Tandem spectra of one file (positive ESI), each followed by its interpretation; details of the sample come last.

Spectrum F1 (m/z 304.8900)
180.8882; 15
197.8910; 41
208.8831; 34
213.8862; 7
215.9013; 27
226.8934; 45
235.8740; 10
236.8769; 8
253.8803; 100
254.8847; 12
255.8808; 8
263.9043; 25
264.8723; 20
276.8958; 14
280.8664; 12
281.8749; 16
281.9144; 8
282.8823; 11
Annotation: Likely inorganic or metal-containing ion. Eluted at 493 s.

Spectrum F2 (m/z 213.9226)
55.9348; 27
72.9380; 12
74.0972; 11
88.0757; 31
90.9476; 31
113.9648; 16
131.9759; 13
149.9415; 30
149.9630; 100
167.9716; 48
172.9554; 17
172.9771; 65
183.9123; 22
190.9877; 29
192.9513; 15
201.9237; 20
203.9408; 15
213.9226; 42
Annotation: Likely inorganic or metal-containing ion. Eluted at 493 s.

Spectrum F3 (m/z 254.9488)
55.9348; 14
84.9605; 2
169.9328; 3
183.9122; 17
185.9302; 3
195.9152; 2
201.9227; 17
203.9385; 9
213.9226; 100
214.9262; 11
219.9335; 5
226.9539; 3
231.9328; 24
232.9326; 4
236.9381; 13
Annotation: Likely inorganic or metal-containing ion. Eluted at 490 s.

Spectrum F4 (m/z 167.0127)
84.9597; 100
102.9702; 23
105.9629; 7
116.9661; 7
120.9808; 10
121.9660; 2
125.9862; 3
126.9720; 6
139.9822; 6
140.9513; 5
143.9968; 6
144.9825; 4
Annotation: Likely inorganic or metal-containing ion. Eluted at 491 s.

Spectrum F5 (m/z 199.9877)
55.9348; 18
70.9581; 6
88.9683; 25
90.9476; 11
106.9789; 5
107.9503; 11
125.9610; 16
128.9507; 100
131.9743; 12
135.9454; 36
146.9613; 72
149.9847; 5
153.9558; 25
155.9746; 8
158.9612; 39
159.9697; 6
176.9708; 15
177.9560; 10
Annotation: Likely inorganic or metal-containing ion. Eluted at 489 s.

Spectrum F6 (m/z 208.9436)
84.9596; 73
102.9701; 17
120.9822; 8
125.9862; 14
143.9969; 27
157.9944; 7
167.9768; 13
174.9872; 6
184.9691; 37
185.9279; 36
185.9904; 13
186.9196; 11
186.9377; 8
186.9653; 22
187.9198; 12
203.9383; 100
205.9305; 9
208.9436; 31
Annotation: Likely inorganic or metal-containing ion. Eluted at 490 s.

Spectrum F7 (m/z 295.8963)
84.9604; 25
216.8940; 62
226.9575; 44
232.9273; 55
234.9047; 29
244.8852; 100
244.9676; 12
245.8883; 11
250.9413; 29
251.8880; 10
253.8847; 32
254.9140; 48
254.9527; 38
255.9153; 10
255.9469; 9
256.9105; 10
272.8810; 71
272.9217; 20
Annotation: Likely inorganic or metal-containing ion. Eluted at 488 s.

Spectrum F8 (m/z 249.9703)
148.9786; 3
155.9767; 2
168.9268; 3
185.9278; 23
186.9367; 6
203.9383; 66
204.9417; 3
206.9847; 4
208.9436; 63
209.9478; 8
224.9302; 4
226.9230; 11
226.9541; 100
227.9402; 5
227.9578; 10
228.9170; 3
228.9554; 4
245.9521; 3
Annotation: Likely inorganic or metal-containing ion. Eluted at 488 s.

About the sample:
Source: Homo sapiens
Mass spectrometer: Q Exactive
Preparation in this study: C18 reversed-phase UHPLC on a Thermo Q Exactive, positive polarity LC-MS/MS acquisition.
Material: feces
Method: C18 RP-UHPLC, positive mode, Q Exactive
Title: ONR HumanStudy
Accession: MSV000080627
